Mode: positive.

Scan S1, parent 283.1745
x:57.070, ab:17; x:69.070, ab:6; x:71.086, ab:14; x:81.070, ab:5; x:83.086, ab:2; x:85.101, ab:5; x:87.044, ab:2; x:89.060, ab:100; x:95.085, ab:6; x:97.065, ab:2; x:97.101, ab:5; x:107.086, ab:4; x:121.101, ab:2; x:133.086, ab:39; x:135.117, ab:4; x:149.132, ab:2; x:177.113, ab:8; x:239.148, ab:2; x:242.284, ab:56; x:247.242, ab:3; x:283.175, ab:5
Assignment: Likely Hexaethylene glycol, OCCOCCOCCOCCOCCOCCO or a close isomer (C12H26O7, [M+H]+). tR 7.2 min.
Ranked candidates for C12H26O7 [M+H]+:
  Hexaethylene glycol, OCCOCCOCCOCCOCCOCCO, p=0.43
  other, p=0.57
Peaks:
  57.070: C4H9+
  69.070: C5H9+
  71.086: C5H11+
  81.070: C6H9+
  85.101: C6H13+ (C6H14O7 lost)
  89.060: C4H9O2+ (C8H18O5 lost)
  95.085: C7H11+ (C5H16O7 lost)
  97.101: C7H13+ (C5H14O7 lost)
  107.086: C8H11+ (C4H16O7 lost)
  133.086: C6H13O3+ (C6H14O4 lost)
  135.117: C10H15+ (C2H12O7 lost)
  177.113: C8H17O4+ (C4H10O3 lost)
  283.175: precursor

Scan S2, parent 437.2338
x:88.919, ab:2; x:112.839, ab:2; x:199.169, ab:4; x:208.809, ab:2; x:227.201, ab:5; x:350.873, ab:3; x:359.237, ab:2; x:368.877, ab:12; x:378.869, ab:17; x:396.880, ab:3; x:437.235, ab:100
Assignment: The ion is C18H38NaO10+. Another ion of the same compound would help confirm this. tR 5.8 min.

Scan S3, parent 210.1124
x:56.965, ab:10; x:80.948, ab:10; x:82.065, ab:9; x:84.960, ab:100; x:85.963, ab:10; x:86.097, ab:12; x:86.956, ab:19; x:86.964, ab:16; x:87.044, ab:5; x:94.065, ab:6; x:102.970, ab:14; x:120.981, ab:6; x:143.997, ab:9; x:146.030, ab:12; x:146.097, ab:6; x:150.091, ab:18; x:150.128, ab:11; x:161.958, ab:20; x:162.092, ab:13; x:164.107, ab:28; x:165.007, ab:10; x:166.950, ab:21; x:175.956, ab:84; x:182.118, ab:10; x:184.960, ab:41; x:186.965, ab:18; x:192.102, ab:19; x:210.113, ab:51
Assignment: Tentative composition C11H16NO3+. Much of the strong signal is not assigned to this ion. tR 6.7 min.

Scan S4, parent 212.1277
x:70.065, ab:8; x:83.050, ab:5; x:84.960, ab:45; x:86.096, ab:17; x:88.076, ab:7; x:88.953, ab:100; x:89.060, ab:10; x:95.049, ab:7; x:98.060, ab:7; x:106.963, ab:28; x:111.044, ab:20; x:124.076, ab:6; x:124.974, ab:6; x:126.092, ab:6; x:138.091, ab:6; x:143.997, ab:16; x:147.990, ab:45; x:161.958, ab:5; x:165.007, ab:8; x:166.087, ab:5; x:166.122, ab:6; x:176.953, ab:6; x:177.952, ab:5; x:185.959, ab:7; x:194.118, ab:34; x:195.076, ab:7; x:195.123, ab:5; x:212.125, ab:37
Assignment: Tentative composition C11H18NO3+. Much of the strong signal is not assigned to this ion. tR 6.6 min.

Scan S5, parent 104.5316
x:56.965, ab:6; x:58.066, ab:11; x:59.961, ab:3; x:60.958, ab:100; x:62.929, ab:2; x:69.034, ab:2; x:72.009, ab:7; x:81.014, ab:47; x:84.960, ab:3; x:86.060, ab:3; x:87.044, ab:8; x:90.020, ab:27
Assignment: No confident match or formula. tR 5.3 min.

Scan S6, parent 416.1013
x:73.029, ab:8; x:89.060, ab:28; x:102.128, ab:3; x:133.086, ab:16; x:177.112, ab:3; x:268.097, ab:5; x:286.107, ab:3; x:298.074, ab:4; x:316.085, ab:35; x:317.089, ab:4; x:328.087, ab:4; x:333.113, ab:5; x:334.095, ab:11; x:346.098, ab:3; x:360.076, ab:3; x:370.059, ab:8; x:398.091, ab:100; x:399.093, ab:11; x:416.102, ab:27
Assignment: Formula candidates: C17H24NO7P2+ (score 0.33, explains 90%). Neutral losses: H2O to 398.091. Small ions: 133.086 C6H13O3+, 89.060 C4H9O2+, 73.029 C3H5O2+. tR 5.3 min.

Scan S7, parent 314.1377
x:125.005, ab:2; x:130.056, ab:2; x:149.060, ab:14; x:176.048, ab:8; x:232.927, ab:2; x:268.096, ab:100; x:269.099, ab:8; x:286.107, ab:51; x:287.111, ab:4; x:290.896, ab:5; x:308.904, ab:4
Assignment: [M+H]+ of C18H19NO4; best candidate, uncertain: Coumarin 314, CCOC(=O)c1cc2cc3c4c(c2oc1=O)CCCN4CCC3. tR 6.3 min.
Ranked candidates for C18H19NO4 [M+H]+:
  Coumarin 314, CCOC(=O)c1cc2cc3c4c(c2oc1=O)CCCN4CCC3, p=0.56
  other, p=0.44
Peaks:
  149.060: C9H9O2+ (C9H11NO2 lost)
  268.096: C16H14NO3+ (C2H6O lost)
  286.107: C16H16NO4+ (C2H4 lost)

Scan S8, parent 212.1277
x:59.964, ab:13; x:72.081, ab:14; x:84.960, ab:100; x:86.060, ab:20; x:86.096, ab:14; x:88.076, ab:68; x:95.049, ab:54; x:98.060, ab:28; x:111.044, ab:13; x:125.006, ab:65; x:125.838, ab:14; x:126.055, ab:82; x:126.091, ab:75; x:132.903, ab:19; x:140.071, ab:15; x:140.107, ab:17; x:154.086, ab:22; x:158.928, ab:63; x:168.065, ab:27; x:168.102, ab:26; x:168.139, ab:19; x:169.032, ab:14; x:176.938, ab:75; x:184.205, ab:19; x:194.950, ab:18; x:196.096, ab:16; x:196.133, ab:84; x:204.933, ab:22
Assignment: Tentative composition C11H18NO3+. tR 7.1 min.
Peaks:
  72.081: C4H10N+ (C7H8O3 lost)
  86.060: C4H8NO+ (C7H10O2 lost)
  86.096: C5H12N+ (C6H6O3 lost)
  88.076: C4H10NO+ (C7H8O2 lost)
  95.049: C6H7O+ (C5H11NO2 lost)
  98.060: C5H8NO+ (C6H10O2 lost)
  111.044: C6H7O2+ (C5H11NO lost)
  126.055: C6H8NO2+ (C5H10O lost)
  126.091: C7H12NO+ (C4H6O2 lost)
  140.071: C7H10NO2+ (C4H8O lost)
  140.107: C8H14NO+ (C3H4O2 lost)
  154.086: C8H12NO2+ (C3H6O lost)
  168.065: C8H10NO3+ (C3H8 lost)
  168.102: C9H14NO2+ (C2H4O lost)
  168.139: C10H18NO+ (CO2 lost)
  196.096: C10H14NO3+ (CH4 lost)

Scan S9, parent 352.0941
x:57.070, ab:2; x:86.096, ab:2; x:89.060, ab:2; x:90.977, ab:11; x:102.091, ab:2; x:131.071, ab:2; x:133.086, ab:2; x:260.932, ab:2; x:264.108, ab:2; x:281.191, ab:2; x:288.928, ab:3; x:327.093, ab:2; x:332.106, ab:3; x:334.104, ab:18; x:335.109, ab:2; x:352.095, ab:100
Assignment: Small ions: 133.086 C6H13O3+, 102.091 C5H12NO+, 89.060 C4H9O2+, 86.096 C5H12N+, 57.070 C4H9+. tR 5.3 min.

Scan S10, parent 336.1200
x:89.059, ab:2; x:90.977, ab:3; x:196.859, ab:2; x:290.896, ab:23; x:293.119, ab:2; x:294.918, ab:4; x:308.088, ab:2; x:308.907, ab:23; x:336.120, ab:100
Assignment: Tentative composition C18H19NNaO4+. tR 6.3 min.

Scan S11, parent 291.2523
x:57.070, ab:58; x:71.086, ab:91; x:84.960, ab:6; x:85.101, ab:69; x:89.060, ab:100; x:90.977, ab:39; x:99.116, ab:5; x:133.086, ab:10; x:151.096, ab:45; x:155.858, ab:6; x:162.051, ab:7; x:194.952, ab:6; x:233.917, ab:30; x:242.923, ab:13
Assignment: Likely 2-[2-(2-decoxyethoxy)ethoxy]ethanol, CCCCCCCCCCOCCOCCOCCO or a close isomer (C16H34O4, [M+H]+). tR 5.9 min.
Ranked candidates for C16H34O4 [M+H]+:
  2-[2-(2-decoxyethoxy)ethoxy]ethanol, CCCCCCCCCCOCCOCCOCCO, p=0.72
  other, p=0.28
Peaks:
  57.070: C4H9+
  71.086: C5H11+
  85.101: C6H13+
  99.116: C7H15+ (C9H20O4 lost)
  151.096: C6H15O4+ (C10H20 lost)

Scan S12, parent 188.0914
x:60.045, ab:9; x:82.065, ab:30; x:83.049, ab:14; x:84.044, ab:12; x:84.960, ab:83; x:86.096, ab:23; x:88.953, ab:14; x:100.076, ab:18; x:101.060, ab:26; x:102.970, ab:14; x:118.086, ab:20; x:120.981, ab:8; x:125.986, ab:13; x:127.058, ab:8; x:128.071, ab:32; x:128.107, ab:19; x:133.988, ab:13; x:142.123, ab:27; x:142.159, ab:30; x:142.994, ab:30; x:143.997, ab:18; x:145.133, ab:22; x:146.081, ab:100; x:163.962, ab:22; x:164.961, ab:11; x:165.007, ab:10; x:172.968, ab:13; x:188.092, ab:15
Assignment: Tentative composition C8H14NO4+. tR 5.4 min.

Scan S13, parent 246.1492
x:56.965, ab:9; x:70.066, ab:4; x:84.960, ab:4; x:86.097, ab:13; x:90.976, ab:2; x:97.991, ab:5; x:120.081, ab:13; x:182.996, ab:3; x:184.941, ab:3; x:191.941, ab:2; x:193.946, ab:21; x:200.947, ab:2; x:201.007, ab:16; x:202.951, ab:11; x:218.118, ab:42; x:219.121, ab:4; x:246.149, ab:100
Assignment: Tentative composition C15H20NO2+. tR 6.1 min.
Ranked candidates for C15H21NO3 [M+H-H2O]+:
  Hydroxypethidine, CCOC(=O)C1(c2cccc(O)c2)CCN(C)CC1, p=0.12
  other, p=0.88
Peaks:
  70.066: C4H8N+ (C11H12O2 lost)
  86.097: C5H12N+ (C10H8O2 lost)
  120.081: C8H10N+ (C7H10O2 lost)
  218.118: C13H16NO2+ (C2H4 lost)
  246.149: precursor

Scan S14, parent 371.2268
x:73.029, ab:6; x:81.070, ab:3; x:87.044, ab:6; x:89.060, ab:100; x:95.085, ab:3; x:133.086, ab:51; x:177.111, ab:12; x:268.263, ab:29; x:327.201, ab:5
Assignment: Likely Octaethylene glycol, OCCOCCOCCOCCOCCOCCOCCOCCO (C16H34O9, [M+H]+). Likely class: Organooxygen compounds. tR 5.6 min.
Ranked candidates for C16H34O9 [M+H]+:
  Octaethylene glycol, OCCOCCOCCOCCOCCOCCOCCOCCO, p=0.89
  other, p=0.11
Peaks:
  73.029: C3H5O2+
  87.044: C4H7O2+
  89.060: C4H9O2+ from *CCOCCO
  133.086: C6H13O3+ from *CCOCCOCCO
  177.111: C8H17O4+ from *CCOCCOCCOCCO
  327.201: C14H31O8+ (C2H4O lost)

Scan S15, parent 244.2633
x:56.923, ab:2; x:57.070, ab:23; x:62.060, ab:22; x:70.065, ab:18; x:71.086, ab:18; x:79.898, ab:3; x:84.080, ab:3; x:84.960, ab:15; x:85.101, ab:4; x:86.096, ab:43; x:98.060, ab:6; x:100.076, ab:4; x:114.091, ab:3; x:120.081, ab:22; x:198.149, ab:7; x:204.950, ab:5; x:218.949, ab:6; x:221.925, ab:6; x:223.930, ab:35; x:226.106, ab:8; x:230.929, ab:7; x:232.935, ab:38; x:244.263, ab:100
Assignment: Tentative composition C15H34NO+. tR 5.6 min.

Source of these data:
Acquired on: Q Exactive
Study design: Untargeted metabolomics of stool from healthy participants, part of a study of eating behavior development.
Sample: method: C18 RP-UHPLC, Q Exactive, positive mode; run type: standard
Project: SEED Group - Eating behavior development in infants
